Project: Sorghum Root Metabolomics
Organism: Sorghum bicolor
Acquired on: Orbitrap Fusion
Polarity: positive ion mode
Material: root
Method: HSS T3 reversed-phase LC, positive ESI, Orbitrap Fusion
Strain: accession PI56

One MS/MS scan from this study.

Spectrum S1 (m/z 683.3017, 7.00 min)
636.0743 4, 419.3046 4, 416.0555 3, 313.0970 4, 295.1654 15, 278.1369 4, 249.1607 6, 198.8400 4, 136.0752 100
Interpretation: Tentative composition C32H47N2O14+. Another ion of the same compound would help confirm this.
